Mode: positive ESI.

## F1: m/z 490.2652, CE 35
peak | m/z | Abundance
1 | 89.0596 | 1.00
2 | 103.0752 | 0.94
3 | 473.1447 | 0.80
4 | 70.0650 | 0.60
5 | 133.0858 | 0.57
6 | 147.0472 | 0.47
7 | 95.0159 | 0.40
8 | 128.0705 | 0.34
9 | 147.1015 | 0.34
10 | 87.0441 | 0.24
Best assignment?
Tentative composition C24H36N5O6+. This scan alone may not settle the call. (p = 0.73) The spectrum may be mixed. Elutes at 106 s.
Peak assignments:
70.0650 = C4H8N+
87.0441 = C4H7O2+
103.0752 = C5H11O2+
128.0705 = C6H10NO2+
147.1015 = C7H15O3+

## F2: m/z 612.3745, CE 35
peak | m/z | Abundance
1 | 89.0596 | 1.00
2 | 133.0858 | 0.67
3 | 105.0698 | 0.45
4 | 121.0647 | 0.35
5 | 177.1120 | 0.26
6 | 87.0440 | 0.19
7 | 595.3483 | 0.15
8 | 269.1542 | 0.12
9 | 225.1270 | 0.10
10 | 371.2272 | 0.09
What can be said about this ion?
Ion C32H54NO10+, likely [M+NH4]+ of C32H50O10; structure open. (p = 0.88) The spectrum may be mixed. Elutes at 108 s.
Peak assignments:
87.0440 = C4H7O2+
89.0596 = C4H9O2+
105.0698 = C8H9+
121.0647 = C8H9O+
177.1120 = C8H17O4+
225.1270 = C16H17O+
269.1542 = C18H21O2+
371.2272 = C16H35O9+
595.3483 = C32H51O10+ loss of NH3
Structure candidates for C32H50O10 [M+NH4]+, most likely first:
CC(c1ccccc1)c1ccc(OCCOCCOCCOCCOCCOCCOCCOCCOCCO)cc1 (in silico): 0.09
OCCOCCOCCOCCOCCOCCOCCOCCOCCOc1ccccc1CCc1ccccc1 (in silico): 0.03
not listed: 0.88

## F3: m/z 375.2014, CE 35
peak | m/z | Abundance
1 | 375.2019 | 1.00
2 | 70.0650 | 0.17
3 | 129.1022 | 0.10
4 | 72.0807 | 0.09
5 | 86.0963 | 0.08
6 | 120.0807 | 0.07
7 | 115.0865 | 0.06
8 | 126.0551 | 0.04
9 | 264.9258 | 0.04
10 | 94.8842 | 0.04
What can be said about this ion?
By mass alone: 129.1022 C6H13N2O+, 126.0551 C6H8NO2+, 120.0807 C8H10N+, 115.0865 C5H11N2O+, 86.0963 C5H12N+, 72.0807 C4H10N+, 70.0650 C4H8N+. Formula: undetermined. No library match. Elutes at 106 s.

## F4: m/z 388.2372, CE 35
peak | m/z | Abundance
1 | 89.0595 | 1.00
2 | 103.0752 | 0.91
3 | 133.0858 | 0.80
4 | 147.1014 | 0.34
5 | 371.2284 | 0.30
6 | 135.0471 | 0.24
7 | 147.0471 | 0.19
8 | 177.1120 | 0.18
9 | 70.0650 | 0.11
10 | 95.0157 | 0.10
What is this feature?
By mass alone: 147.1014 C7H15O3+, 103.0752 C5H11O2+, 89.0595 C4H9O2+, 70.0650 C4H8N+. Formula: undetermined. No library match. The spectrum may be mixed. Elutes at 110 s.

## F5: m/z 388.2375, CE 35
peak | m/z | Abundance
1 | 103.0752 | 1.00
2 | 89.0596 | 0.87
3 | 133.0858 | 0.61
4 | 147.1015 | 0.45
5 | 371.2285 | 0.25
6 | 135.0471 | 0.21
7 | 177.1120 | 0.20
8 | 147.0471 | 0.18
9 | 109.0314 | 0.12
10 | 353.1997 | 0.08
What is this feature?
By mass alone: 147.1015 C7H15O3+, 103.0752 C5H11O2+, 89.0596 C4H9O2+. Formula: undetermined. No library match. The spectrum may be mixed. Elutes at 107 s.

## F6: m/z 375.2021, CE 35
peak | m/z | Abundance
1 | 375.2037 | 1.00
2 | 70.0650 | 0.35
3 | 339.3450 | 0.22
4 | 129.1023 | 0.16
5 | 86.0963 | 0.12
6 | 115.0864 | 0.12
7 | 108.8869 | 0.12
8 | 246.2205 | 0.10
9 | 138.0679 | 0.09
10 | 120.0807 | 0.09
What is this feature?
By mass alone: 129.1023 C6H13N2O+, 120.0807 C8H10N+, 115.0864 C5H11N2O+, 86.0963 C5H12N+, 70.0650 C4H8N+. Formula: undetermined. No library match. The spectrum may be mixed. Elutes at 109 s.

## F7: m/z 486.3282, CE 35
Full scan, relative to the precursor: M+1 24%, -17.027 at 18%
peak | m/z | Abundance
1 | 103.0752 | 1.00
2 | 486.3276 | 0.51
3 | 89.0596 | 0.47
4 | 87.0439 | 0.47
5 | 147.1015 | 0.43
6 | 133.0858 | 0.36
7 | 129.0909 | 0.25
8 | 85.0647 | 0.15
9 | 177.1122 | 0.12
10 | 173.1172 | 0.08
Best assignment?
Tentatively C=CCOCCOCCOCCOCCOCCOCCOCCOCCOCCOC (C22H44O10, [M+NH4]+). Likely class: Organooxygen compounds. (p = 0.60). Elutes at 109 s.
Peak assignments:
85.0647 = C5H9O+
87.0439 = C4H7O2+
89.0596 = C4H9O2+
103.0752 = C5H11O2+
129.0909 = C7H13O2+
147.1015 = C7H15O3+
173.1172 = C9H17O3+
177.1122 = C8H17O4+
486.3276 = precursor
Structure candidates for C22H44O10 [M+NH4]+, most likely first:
C=CCOCCOCCOCCOCCOCCOCCOCCOCCOCCOC: 0.60
not listed: 0.40

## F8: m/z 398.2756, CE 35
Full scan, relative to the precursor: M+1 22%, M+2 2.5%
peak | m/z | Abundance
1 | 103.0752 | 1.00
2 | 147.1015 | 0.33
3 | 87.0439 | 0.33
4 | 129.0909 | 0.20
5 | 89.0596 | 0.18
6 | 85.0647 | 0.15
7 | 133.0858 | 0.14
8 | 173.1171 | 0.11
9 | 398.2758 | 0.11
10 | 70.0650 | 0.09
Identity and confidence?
Tentatively C=CCOCCOCCOCCOCCOCCOCCOCCOC (C18H36O8, [M+NH4]+). Likely class: Organooxygen compounds. (p = 0.68). Elutes at 109 s.
Peak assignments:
85.0647 = C5H9O+
87.0439 = C4H7O2+
89.0596 = C4H9O2+
103.0752 = C5H11O2+
129.0909 = C7H13O2+
147.1015 = C7H15O3+
173.1171 = C9H17O3+
398.2758 = precursor
Structure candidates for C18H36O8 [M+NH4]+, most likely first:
C=CCOCCOCCOCCOCCOCCOCCOCCOC: 0.68
not listed: 0.32

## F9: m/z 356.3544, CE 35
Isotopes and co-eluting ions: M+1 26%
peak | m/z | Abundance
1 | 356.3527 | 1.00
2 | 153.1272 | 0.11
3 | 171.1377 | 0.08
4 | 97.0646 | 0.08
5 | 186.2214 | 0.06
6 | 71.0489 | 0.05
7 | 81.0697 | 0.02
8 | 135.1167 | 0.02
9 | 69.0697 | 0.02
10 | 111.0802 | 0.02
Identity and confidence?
By mass alone: 153.1272 C10H17O+, 135.1167 C10H15+, 111.0802 C7H11O+, 97.0646 C6H9O+, 81.0697 C6H9+, 71.0489 C4H7O+, 69.0697 C5H9+. Formula: undetermined. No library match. Elutes at 110 s.

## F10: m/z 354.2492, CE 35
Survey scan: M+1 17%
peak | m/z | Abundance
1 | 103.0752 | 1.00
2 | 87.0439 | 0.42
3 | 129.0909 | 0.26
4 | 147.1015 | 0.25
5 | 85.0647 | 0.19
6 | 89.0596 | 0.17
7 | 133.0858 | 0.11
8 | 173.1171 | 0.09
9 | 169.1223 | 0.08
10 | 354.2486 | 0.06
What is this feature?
Ion C16H36NO7+, likely [M+NH4]+ of C16H32O7; structure open. Likely class: Organooxygen compounds. This scan alone may not settle the call. (p = 0.82). Elutes at 109 s.
Peak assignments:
85.0647 = C5H9O+
87.0439 = C4H7O2+
89.0596 = C4H9O2+
103.0752 = C5H11O2+
129.0909 = C7H13O2+
147.1015 = C7H15O3+
169.1223 = C10H17O2+
173.1171 = C9H17O3+
354.2486 = precursor

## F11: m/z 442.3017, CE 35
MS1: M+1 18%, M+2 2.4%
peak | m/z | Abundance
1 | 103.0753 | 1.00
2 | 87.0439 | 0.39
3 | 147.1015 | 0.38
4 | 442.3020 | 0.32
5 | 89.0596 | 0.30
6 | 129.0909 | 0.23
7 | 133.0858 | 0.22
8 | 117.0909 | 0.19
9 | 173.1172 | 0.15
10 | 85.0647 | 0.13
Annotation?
Ion C20H44NO9+, likely [M+NH4]+ of C20H40O9; structure open. (p = 0.89). Elutes at 109 s.
Peak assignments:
85.0647 = C5H9O+
87.0439 = C4H7O2+
89.0596 = C4H9O2+
103.0753 = C5H11O2+
117.0909 = C6H13O2+
129.0909 = C7H13O2+
147.1015 = C7H15O3+
173.1172 = C9H17O3+
442.3020 = precursor
Structure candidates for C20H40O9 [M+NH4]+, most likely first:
C=CCOCCOCCOCCOCCOCCOCCOCCOCCOC: 0.44
COCCOCCOCCOCCOCCOCCOCCC(=O)OC(C)(C)C: 0.04
C=C(C)OCCOCCOCCOCCOCCOCCOCCOCCOC (in silico): 0.03
not listed: 0.49

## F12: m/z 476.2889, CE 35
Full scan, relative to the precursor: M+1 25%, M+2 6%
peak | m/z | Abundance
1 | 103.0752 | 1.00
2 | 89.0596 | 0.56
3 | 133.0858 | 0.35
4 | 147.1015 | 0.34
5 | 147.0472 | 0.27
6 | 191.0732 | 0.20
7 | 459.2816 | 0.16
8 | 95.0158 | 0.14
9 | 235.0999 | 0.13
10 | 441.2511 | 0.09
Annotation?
By mass alone: 147.1015 C7H15O3+, 103.0752 C5H11O2+, 89.0596 C4H9O2+. Formula: undetermined. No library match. Elutes at 106 s.

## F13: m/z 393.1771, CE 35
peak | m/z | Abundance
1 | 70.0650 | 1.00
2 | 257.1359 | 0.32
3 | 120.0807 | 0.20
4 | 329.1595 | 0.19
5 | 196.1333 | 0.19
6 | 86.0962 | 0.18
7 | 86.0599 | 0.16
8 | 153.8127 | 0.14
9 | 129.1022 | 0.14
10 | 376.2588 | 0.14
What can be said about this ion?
Tentative composition C18H25N4O6+. (p = 0.56). Elutes at 108 s.
Peak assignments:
70.0650 = C4H8N+
86.0599 = C4H8NO+
86.0962 = C5H12N+
120.0807 = C8H10N+
129.1022 = C6H13N2O+
196.1333 = C11H18NO2+
257.1359 = C11H19N3O4+•
329.1595 = C17H21N4O3+ loss of CH2O2 + H2O

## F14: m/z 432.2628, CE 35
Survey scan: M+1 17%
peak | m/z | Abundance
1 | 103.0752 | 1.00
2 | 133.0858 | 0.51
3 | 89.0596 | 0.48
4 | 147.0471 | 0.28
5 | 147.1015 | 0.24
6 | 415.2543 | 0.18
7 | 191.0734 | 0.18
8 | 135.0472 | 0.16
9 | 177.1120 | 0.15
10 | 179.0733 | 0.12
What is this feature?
By mass alone: 147.1015 C7H15O3+, 103.0752 C5H11O2+, 89.0596 C4H9O2+. Formula: undetermined. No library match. Elutes at 106 s.

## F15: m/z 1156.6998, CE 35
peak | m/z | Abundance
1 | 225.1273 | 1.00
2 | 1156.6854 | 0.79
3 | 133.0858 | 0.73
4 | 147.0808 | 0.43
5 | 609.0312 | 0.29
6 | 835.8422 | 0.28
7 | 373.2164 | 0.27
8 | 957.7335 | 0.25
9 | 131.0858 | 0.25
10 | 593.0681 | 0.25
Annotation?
By mass alone: 131.0858 C10H11+. Formula: undetermined. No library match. Elutes at 108 s.

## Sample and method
Source: Homo sapiens
Instrument: Obitrap ID-X Tribrid
Time: 2-10 days (fresh, pre-placement)
Material: tibial bone
Decomposition stage: Fresh
Method: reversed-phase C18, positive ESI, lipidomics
Clinical group: deceased body donor
Project: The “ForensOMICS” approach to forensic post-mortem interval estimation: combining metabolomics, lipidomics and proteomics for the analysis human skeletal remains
